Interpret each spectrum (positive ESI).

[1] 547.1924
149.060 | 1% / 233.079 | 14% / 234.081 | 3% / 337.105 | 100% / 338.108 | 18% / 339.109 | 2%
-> Tentative formulas, best first: C26H31N2O11+ (score 0.11, explains 100%). RT = 8 s

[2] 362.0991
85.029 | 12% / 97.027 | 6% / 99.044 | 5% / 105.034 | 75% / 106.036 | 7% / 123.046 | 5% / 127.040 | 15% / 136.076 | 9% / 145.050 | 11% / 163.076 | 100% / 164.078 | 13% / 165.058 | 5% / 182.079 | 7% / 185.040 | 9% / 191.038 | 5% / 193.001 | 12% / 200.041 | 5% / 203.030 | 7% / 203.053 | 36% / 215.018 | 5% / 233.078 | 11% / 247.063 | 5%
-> Tentative formulas, best first: C16H16N3O7+ (score 0.37, explains 100%). Fragments with one fitting formula: 85.029 C4H5O2+. RT = 21 s

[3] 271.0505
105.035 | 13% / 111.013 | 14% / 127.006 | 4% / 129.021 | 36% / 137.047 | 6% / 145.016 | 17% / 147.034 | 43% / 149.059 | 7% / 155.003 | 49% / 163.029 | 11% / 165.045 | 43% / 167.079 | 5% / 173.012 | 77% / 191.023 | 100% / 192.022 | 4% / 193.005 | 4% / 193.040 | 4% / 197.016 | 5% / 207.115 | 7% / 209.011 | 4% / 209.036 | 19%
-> Likely metal adduct ion. (p = 0.62). RT = 27 s

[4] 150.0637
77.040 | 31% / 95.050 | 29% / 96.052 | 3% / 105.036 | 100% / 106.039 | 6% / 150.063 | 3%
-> Ion formula C9H9O2+; adduct and structure open. The selected precursor is its M+1 isotope peak. RT = 36 s

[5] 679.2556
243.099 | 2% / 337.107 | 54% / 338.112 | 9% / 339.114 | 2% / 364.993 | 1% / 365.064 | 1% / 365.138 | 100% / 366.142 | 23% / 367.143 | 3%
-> Tentative formulas, best first: C33H43O15+ (score 0.20, explains 100%); C40H39O10+ (score 0.11, explains 100%). RT = 41 s

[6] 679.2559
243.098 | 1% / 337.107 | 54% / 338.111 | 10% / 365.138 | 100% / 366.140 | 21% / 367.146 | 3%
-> Tentative formulas, best first: C40H39O10+ (score 0.20, explains 96%). RT = 45 s

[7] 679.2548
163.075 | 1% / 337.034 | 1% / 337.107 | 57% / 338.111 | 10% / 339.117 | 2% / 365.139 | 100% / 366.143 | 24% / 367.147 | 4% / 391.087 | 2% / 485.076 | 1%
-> Tentative formulas, best first: C33H43O15+ (score 0.12, explains 97%). RT = 49 s

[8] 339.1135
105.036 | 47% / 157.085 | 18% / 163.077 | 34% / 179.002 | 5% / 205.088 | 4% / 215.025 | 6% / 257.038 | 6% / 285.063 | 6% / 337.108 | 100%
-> Tentatively Diethylene glycol dibenzoate, O=C(OCCOCCOC(=O)c1ccccc1)c1ccccc1 (C18H18O5, [M+Na]+). The selected precursor is its M+2 isotope peak. (p = 0.64). RT = 52 s

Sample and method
Organism: Homo sapiens
MS platform: maXis
Preparation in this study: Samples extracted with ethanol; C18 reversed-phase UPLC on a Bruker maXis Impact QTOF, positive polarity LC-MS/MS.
Method: C18 RP-UPLC maXis Impact positive mode
Clinical group: healthy late preterm infant
Material: oral cavity swab
Keywords: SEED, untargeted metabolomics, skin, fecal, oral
